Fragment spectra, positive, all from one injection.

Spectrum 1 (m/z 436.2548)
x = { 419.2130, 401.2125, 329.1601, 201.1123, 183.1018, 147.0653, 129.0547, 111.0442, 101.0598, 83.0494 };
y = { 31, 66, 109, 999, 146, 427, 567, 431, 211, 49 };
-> Tentatively (AA-BD)2 linear, O=C(O)CCCCC(=O)OCCCCOC(=O)CCCCC(=O)OCCCCO (C20H34O9, [M+NH4]+). Class: Hydroxy acids and derivatives. Confidence 0.62. Observed at 457 s.
Structure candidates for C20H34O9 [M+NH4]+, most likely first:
- 62% (AA-BD)2 linear, O=C(O)CCCCC(=O)OCCCCOC(=O)CCCCC(=O)OCCCCO
- 38% something else
Annotated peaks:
- 83.0494 C5H7O+
- 101.0598 C5H9O2+
- 111.0442 C6H7O2+
- 129.0547 C6H9O3+
- 147.0653 C6H11O4+
- 183.1018 C10H15O3+
- 201.1123 C10H17O4+

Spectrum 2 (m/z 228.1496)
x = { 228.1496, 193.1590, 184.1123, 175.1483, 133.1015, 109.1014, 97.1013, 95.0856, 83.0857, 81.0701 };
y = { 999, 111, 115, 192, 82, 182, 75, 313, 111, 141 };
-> The ion is C14H18N3+. A better scan would help confirm this. Confidence 0.96. Observed at 480 s.
Annotated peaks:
- 81.0701 C6H9+
- 83.0857 C6H11+
- 95.0856 C7H11+
- 97.1013 C7H13+
- 109.1014 C8H13+
- 133.1015 C10H13+ (loss of C4H5N3)
- 184.1123 C13H14N+ (loss of CH4N2)
- 228.1496 precursor

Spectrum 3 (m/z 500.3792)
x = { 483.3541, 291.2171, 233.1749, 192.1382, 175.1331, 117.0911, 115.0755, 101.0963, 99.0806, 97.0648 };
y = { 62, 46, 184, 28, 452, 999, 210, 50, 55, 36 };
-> Likely PPG (8), CC(O)COC(C)COC(C)COC(C)COC(C)COC(C)COC(C)COC(C)CO (C24H50O9, [M+NH4]+). Confidence 0.76. Observed at 480 s.
Structure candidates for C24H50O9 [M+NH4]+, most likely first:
- 76% PPG (8), CC(O)COC(C)COC(C)COC(C)COC(C)COC(C)COC(C)COC(C)CO
- 5% OCCCOCCCOCCCOCCCOCCCOCCCOCCCOCCCO
- 4% CC(O)COC(C)COC(C)COC(C)COCC(C)OCC(C)OCC(C)OCC(C)O
- 15% something else
Annotated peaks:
- 99.0806 C6H11O+
- 101.0963 C6H13O+
- 115.0755 C6H11O2+
- 117.0911 C6H13O2+
- 175.1331 C9H19O3+
- 233.1749 C12H25O4+
- 483.3541 C24H51O9+ (loss of NH3)

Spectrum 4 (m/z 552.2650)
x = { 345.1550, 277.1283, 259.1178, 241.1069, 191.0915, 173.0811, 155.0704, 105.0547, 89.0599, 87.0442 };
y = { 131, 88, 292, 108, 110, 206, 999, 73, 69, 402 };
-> Likely CC(O)CC(=O)OC(C)CC(=O)OC(C)CC(=O)OC(C)CC(=O)OC(C)CC(=O)OC(C)CC(=O)O (C24H38O13, [M+NH4]+). Confidence 0.75. Observed at 493 s.
Structure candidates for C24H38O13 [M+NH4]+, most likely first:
- 75% CC(O)CC(=O)OC(C)CC(=O)OC(C)CC(=O)OC(C)CC(=O)OC(C)CC(=O)OC(C)CC(=O)O
- 25% something else
Annotated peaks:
- 87.0442 C4H7O2+
- 89.0599 C4H9O2+
- 105.0547 C4H9O3+
- 155.0704 C8H11O3+
- 173.0811 C8H13O4+
- 191.0915 C8H15O5+
- 241.1069 C12H17O5+
- 259.1178 C12H19O6+
- 277.1283 C12H21O7+
- 345.1550 C16H25O8+

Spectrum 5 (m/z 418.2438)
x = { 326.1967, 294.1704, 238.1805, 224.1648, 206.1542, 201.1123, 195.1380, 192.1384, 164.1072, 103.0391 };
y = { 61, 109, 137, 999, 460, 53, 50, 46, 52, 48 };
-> Tentative composition C20H36NO8+. Confidence 0.74. Observed at 482 s.
Annotated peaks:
- 103.0391 C4H7O3+
- 164.1072 C10H14NO+
- 192.1384 C12H18NO+
- 195.1380 C12H19O2+
- 201.1123 C10H17O4+
- 206.1542 C13H20NO+
- 224.1648 C13H22NO2+
- 238.1805 C14H24NO2+
- 326.1967 C17H28NO5+ (loss of C3H8O3)

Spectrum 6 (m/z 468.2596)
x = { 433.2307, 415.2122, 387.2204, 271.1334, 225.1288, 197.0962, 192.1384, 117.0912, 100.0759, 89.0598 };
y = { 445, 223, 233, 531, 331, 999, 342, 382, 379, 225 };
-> The ion is C24H38NO8+. A better scan would help confirm this. Confidence 0.96. Observed at 474 s.
Annotated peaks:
- 89.0598 C4H9O2+
- 117.0912 C6H13O2+
- 192.1384 C12H18NO+
- 197.0962 C14H13O+
- 415.2122 C24H31O6+ (loss of 2 H2O + NH3)

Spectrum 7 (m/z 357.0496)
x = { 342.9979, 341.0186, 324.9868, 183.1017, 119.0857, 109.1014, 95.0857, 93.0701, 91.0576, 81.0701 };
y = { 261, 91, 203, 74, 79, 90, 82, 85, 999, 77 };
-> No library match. Candidate ion formulas, none certain: C15H18ClN2O2S2+ (73% of fragment height). Small ions: 119.0857 C9H11+, 109.1014 C8H13+, 95.0857 C7H11+, 93.0701 C7H9+, 81.0701 C6H9+. Observed at 487 s.

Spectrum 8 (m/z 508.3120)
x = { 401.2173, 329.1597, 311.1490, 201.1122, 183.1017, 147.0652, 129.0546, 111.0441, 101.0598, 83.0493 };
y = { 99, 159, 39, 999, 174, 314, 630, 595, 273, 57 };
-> Likely O=C(CCCCC(=O)OCCCCOC(=O)CCCCC(=O)OCCCCO)OCCCCO (C24H42O10, [M+NH4]+). Class: Carboxylic acids and derivatives. Confidence 0.78. Observed at 491 s.
Structure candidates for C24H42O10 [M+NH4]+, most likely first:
- 78% O=C(CCCCC(=O)OCCCCOC(=O)CCCCC(=O)OCCCCO)OCCCCO
- 22% something else
Annotated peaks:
- 83.0493 C5H7O+
- 101.0598 C5H9O2+
- 111.0441 C6H7O2+
- 129.0546 C6H9O3+
- 147.0652 C6H11O4+
- 183.1017 C10H15O3+
- 201.1122 C10H17O4+ (*C(=O)CCCCC(=O)OCCCCO)

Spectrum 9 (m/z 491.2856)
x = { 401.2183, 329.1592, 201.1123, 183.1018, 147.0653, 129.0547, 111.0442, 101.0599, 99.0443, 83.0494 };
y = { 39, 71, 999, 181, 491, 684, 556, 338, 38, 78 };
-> Likely O=C(CCCCC(=O)OCCCCOC(=O)CCCCC(=O)OCCCCO)OCCCCO (C24H42O10, [M+H]+). Confidence 0.71. Observed at 492 s.
Structure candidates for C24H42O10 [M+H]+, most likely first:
- 71% O=C(CCCCC(=O)OCCCCOC(=O)CCCCC(=O)OCCCCO)OCCCCO
- 29% something else
Annotated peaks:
- 83.0494 C5H7O+
- 101.0599 C5H9O2+
- 111.0442 C6H7O2+
- 129.0547 C6H9O3+
- 147.0653 C6H11O4+
- 183.1018 C10H15O3+
- 201.1123 C10H17O4+ (*C(=O)CCCCC(=O)OCCCCO)
- 329.1592 C16H25O7+

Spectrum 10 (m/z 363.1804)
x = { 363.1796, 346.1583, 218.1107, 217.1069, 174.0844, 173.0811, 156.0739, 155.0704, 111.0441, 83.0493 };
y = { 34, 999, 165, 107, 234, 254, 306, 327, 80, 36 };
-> Likely formula C20H26O6 ([M+H]+, ion C20H27O6+). Observed at 455 s.

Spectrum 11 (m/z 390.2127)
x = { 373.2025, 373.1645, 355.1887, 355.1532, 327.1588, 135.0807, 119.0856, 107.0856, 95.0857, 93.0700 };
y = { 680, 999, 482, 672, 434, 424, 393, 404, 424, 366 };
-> Likely formula C18H28O8 ([M+NH4]+, ion C18H32NO8+). A better scan would help confirm this. Confidence 0.91. Observed at 462 s.
Annotated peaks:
- 93.0700 C7H9+
- 95.0857 C7H11+
- 107.0856 C8H11+
- 119.0856 C9H11+
- 135.0807 C9H11O+

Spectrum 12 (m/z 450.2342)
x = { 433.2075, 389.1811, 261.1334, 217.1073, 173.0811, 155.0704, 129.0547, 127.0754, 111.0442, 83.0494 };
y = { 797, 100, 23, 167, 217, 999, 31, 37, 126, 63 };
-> Likely 1,4,7,14,17,20-hexaoxacyclohexacosane-8,13,21,26-tetrone, O=C1CCCCC(=O)OCCOCCOC(=O)CCCCC(=O)OCCOCCO1 (C20H32O10, [M+NH4]+). Confidence 0.73. Observed at 456 s.
Structure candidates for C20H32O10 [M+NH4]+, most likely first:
- 73% 1,4,7,14,17,20-hexaoxacyclohexacosane-8,13,21,26-tetrone, O=C1CCCCC(=O)OCCOCCOC(=O)CCCCC(=O)OCCOCCO1
- 27% something else
Annotated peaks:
- 83.0494 C5H7O+
- 111.0442 C6H7O2+
- 155.0704 C8H11O3+
- 173.0811 C8H13O4+
- 217.1073 C10H17O5+
- 389.1811 C18H29O9+ (loss of C2H7NO)
- 433.2075 C20H33O10+ (loss of NH3)

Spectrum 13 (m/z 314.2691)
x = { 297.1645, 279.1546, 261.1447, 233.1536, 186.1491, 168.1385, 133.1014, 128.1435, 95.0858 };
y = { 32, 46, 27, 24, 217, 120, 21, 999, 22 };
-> Likely formula C18H35NO3 ([M+H]+, ion C18H36NO3+). Confidence 0.72. Observed at 452 s.
Annotated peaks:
- 128.1435 C8H18N+
- 168.1385 C10H18NO+
- 186.1491 C10H20NO2+

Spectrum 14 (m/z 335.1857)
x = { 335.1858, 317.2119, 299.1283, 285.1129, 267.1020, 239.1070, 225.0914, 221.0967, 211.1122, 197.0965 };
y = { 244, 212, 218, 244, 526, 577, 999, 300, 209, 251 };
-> Tentative composition C19H27O5+. Observed at 464 s.

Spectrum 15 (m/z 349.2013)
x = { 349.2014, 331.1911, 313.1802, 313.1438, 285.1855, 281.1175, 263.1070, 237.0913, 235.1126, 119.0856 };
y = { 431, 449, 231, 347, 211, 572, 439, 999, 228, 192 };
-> The ion is C20H29O5+. Confidence 0.99. Observed at 469 s.
Annotated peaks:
- 119.0856 C9H11+
- 235.1126 C17H15O+
- 285.1855 C19H25O2+ (loss of CH2O2 + H2O)
- 313.1802 C20H25O3+ (loss of 2 H2O)
- 331.1911 C20H27O4+ (loss of H2O)
- 349.2014 precursor

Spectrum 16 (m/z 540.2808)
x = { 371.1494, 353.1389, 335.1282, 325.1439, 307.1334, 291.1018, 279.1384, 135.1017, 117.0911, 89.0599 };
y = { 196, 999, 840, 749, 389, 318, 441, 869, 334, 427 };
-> Tentative composition C27H42NO10+. Some main peaks are unassigned, so the spectrum may be mixed. Observed at 459 s.

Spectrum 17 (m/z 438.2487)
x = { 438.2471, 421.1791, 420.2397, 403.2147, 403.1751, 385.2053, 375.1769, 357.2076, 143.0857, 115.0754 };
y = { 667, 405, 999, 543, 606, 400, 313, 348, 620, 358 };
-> Tentative composition C23H36NO7+. Confidence 0.85. Observed at 464 s.
Annotated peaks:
- 115.0754 C6H11O2+
- 143.0857 C11H11+
- 420.2397 C23H34NO6+ (loss of H2O)
- 438.2471 precursor

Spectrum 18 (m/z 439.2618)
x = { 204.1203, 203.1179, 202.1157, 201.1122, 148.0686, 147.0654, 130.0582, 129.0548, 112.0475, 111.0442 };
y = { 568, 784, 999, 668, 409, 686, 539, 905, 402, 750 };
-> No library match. No formula scored well. Small ions: 147.0654 C6H11O4+, 129.0548 C6H9O3+, 111.0442 C6H7O2+. Observed at 449 s.

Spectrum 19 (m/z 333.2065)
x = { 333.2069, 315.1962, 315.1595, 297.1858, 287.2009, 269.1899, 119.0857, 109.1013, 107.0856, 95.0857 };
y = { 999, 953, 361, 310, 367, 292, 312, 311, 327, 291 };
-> Likely formula C20H28O4 ([M+H]+, ion C20H29O4+). Confidence 0.89. Observed at 498 s.
Annotated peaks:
- 95.0857 C7H11+
- 107.0856 C8H11+
- 109.1013 C8H13+
- 119.0857 C9H11+
- 269.1899 C19H25O+ (loss of CH2O2 + H2O)
- 287.2009 C19H27O2+ (loss of CH2O2)
- 297.1858 C20H25O2+ (loss of 2 H2O)
- 315.1962 C20H27O3+ (loss of H2O)
- 333.2069 precursor

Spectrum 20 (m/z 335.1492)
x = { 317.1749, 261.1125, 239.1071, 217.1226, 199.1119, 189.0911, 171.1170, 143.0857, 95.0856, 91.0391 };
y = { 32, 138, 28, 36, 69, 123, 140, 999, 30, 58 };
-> Tentative composition C18H23O6+. Confidence 0.75. Observed at 469 s.
Annotated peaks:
- 91.0391 C3H7O3+
- 143.0857 C11H11+
- 171.1170 C13H15+
- 189.0911 C12H13O2+
- 199.1119 C14H15O+
- 261.1125 C15H17O4+ (loss of C3H6O2)

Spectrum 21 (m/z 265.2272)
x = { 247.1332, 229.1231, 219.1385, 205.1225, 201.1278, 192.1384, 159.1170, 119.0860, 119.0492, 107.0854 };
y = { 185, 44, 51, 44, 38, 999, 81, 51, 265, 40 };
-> Tentative composition C16H29N2O+. This spectrum alone may not be enough to confirm it. Confidence 0.52. Observed at 476 s.
Annotated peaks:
- 107.0854 C8H11+
- 119.0492 C8H7O+
- 119.0860 C9H11+
- 192.1384 C12H18NO+ (loss of C4H11N)

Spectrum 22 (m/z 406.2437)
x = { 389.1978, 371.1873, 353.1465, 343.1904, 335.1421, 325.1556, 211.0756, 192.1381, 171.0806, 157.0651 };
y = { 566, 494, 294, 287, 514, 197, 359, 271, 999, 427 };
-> The ion is C19H36NO8+. A better scan would help confirm this. Confidence 0.96. Observed at 486 s.
Annotated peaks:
- 157.0651 C11H9O+
- 171.0806 C12H11O+
- 192.1381 C12H18NO+
- 211.0756 C14H11O2+

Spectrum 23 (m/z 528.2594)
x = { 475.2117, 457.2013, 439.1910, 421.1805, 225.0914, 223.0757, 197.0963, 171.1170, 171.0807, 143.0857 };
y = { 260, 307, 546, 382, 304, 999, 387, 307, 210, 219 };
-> Likely formula C29H34O8 ([M+NH4]+, ion C29H38NO8+). Confidence 0.71. Observed at 491 s.
Annotated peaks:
- 143.0857 C11H11+
- 171.0807 C12H11O+
- 171.1170 C13H15+
- 197.0963 C14H13O+
- 223.0757 C15H11O2+
- 225.0914 C15H13O2+
- 439.1910 C29H27O4+ (loss of H11NO4)
- 457.2013 C29H29O5+ (loss of H9NO3)
- 475.2117 C29H31O6+ (loss of 2 H2O + NH3)

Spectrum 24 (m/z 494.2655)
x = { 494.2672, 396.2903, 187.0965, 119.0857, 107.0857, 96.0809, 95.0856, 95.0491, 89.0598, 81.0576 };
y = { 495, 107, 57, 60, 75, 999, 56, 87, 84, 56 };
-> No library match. Candidate ion formulas, none certain: C28H36N3O5+ (90% of fragment height). The first would be C28H35N3O5 as [M+H]+. Assuming C28H36N3O5+: fragment formulas: 187.0965 C9H15O4+, 119.0857 C9H11+, 107.0857 C8H11+, 96.0809 C6H10N+, 95.0856 C7H11+, 95.0491 C6H7O+. Observed at 473 s.

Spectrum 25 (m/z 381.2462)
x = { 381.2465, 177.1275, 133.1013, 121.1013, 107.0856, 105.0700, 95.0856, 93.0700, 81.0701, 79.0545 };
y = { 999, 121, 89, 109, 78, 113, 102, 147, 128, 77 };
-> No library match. Candidate ion formulas, none certain: C22H37O3S+ (100% of fragment height). Assuming C22H37O3S+: main product ions: 177.1275 C12H17O+, 133.1013 C10H13+, 121.1013 C9H13+, 107.0856 C8H11+, 105.0700 C8H9+, 95.0856 C7H11+, 93.0700 C7H9+, 81.0701 C6H9+, 79.0545 C6H7+. Observed at 498 s.

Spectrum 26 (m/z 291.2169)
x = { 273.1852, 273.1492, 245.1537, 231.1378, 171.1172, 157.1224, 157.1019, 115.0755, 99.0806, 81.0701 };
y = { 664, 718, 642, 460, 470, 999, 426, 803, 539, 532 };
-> Tentative composition C15H31O5+. A better scan would help confirm this. Confidence 0.74. Observed at 456 s.
Annotated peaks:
- 81.0701 C6H9+
- 99.0806 C6H11O+
- 115.0755 C6H11O2+
- 157.1019 C12H13+
- 157.1224 C9H17O2+

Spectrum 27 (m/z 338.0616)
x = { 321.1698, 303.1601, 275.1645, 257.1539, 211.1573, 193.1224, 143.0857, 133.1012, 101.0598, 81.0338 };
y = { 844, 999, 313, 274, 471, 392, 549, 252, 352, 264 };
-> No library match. No formula scored well. Small ions: 133.1012 C10H13+, 101.0598 C5H9O2+, 81.0338 C5H5O+. Observed at 488 s.

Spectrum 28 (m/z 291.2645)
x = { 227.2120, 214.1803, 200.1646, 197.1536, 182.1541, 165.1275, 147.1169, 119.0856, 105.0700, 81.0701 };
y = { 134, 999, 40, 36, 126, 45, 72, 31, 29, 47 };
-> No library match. Candidate ion formulas, none certain: C15H35N2O3+ (67% of fragment height). Observed at 466 s.

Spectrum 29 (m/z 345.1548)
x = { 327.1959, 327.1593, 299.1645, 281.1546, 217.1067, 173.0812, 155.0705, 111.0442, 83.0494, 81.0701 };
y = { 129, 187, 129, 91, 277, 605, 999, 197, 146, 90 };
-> Possibly a dimer of the ion at 173.0812. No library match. Candidate ion formulas, none certain: C16H25O8+ (78% of fragment height). The first would be C16H24O8 as [M+H]+. Assuming C16H25O8+: assigned ions: 217.1067 C10H17O5+, 173.0812 C8H13O4+, 155.0705 C8H11O3+, 111.0442 C6H7O2+, 83.0494 C5H7O+, 81.0701 C6H9+. Observed at 465 s.

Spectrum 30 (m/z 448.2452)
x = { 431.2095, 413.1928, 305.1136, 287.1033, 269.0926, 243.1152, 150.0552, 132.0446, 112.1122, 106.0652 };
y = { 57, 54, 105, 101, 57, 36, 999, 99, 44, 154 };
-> Tentative composition C23H34N3O6+. Confidence 0.62. Observed at 470 s.
Structure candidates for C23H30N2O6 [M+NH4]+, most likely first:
- 14% O=C(Nc1ccc(Cc2ccc(NC(=O)OCCCCO)cc2)cc1)OCCCCO
- 86% something else
Annotated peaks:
- 106.0652 C7H8N+
- 112.1122 C7H14N+
- 132.0446 C8H6NO+
- 150.0552 C8H8NO2+
- 287.1033 C15H15N2O4+
- 305.1136 C15H17N2O5+

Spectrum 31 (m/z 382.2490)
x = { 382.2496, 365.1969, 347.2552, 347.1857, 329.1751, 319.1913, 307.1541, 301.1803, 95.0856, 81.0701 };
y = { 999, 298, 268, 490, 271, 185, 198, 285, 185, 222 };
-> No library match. No formula scored well. Small ions: 95.0856 C7H11+, 81.0701 C6H9+. Observed at 480 s.

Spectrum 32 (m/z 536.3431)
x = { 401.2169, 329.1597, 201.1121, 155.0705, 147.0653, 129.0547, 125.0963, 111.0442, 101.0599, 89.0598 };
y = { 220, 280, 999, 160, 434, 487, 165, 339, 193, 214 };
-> Likely formula C26H46O10 ([M+NH4]+, ion C26H50NO10+). Confidence 0.80. Observed at 492 s.
Annotated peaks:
- 89.0598 C4H9O2+
- 101.0599 C5H9O2+
- 111.0442 C6H7O2+
- 125.0963 C8H13O+
- 129.0547 C6H9O3+
- 147.0653 C6H11O4+
- 155.0705 C8H11O3+
- 201.1121 C10H17O4+

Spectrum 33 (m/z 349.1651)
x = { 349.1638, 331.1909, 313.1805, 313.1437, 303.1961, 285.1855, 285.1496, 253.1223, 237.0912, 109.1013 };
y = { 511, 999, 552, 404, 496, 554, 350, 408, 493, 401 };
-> The ion is C19H25O6+. Confidence 1.00. Observed at 472 s.
Annotated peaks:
- 109.1013 C8H13+
- 237.0912 C16H13O2+
- 253.1223 C17H17O2+ (loss of C2H8O4)
- 285.1496 C18H21O3+ (loss of CH2O2 + H2O)
- 313.1437 C19H21O4+ (loss of 2 H2O)
- 349.1638 precursor

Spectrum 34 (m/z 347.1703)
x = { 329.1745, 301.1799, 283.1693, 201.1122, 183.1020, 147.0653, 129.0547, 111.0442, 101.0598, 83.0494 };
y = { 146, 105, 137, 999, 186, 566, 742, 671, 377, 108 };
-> Likely formula C16H26O8 ([M+H]+, ion C16H27O8+). Confidence 0.87. Observed at 450 s.
Structure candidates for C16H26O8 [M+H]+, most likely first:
- 40% 6-[4-(5-carboxypentanoyloxy)butoxy]-6-oxohexanoic acid, O=C(O)CCCCC(=O)OCCCCOC(=O)CCCCC(=O)O
- 15% 6-[3-(5-carboxypentanoyloxy)butoxy]-6-oxohexanoic acid, CC(CCOC(=O)CCCCC(=O)O)OC(=O)CCCCC(=O)O
- 5% CC(COC(=O)CCCCC(=O)O)COC(=O)CCCCC(=O)O
- 40% something else
Annotated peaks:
- 83.0494 C5H7O+
- 101.0598 C5H9O2+
- 111.0442 C6H7O2+
- 129.0547 C6H9O3+
- 147.0653 C6H11O4+
- 183.1020 C10H15O3+
- 201.1122 C10H17O4+

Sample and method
Source given for the study: environmental samples
Acquired on: Q Exactive
Study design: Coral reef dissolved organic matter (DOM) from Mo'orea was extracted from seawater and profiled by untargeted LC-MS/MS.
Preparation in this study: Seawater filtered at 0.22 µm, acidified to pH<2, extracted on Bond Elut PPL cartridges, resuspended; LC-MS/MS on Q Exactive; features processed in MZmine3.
Method: Q Exactive LC-MS/MS, PPL extract
Material: seawater DOM (PPL extract)
Setting: coral reef, Mo'orea
Study: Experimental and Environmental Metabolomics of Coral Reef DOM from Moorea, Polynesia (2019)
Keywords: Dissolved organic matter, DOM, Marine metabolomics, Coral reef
